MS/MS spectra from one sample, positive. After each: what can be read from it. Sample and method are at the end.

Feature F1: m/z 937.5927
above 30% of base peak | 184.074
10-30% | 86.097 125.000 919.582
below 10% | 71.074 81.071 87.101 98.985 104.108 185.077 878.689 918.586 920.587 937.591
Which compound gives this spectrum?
Precursor loses H2O to 919.582. Peaks explained: 919.582 C50H84N2O11P+, 125.000 C2H6O4P+, 86.097 C5H12N+. Ion formula probably C50H86N2O12P+. Class: Glycerophospholipids. Estimated probability 0.61. Retention 13.9 min.

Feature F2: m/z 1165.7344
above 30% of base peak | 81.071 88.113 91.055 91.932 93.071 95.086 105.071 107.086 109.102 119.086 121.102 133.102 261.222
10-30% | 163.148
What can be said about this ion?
Small ions: 95.086 C7H11+, 93.071 C7H9+, 81.071 C6H9+. Formula: undetermined. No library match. Retention 13.9 min.

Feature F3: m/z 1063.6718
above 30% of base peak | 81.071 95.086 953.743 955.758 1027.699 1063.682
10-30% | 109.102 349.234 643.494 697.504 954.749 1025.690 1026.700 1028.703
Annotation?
Precursor loses HCl to 1027.699. Small ions: 109.102 C8H13+, 95.086 C7H11+, 81.071 C6H9+. Formula: undetermined. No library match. Retention 13.9 min.

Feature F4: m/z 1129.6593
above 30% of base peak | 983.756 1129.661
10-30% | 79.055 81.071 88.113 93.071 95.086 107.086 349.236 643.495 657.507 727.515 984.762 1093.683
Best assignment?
Precursor loses HCl to 1093.683. Small ions: 95.086 C7H11+, 88.113 C5H14N+, 81.071 C6H9+. Formula: undetermined. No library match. Retention 13.8 min.

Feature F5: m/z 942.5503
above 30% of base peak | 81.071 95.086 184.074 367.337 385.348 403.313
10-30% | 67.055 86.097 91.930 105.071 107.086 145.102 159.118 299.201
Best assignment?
Small ions: 159.118 C12H15+, 95.086 C7H11+, 81.071 C6H9+. Formula: undetermined. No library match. Retention 13.9 min.

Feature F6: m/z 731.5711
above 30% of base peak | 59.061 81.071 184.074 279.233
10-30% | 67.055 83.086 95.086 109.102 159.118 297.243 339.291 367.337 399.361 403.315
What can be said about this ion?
Likely the lipid SM 35:2;O3 (C40H79N2O7P, [M+H]+). Estimated probability 0.77. Retention 13.9 min.

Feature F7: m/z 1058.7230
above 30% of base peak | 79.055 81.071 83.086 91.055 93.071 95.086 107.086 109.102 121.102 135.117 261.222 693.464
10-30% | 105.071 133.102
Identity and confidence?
Small ions: 95.086 C7H11+, 93.071 C7H9+, 81.071 C6H9+. Formula: undetermined. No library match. Retention 13.9 min.

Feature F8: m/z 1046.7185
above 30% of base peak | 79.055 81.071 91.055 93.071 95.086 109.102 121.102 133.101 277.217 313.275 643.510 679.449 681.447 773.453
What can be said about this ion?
Small ions: 109.102 C8H13+, 95.086 C7H11+, 81.071 C6H9+. Formula: undetermined. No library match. Retention 13.9 min.

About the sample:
Organism: Homo sapiens
Acquired on: Q-Exactive
Preparation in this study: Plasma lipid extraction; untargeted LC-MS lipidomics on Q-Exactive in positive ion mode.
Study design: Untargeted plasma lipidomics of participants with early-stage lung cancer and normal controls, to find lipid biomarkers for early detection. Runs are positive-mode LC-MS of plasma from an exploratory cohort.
Method: positive mode LC-MS, Q-Exactive
Material: plasma
Clinical group: early-stage lung cancer
Project: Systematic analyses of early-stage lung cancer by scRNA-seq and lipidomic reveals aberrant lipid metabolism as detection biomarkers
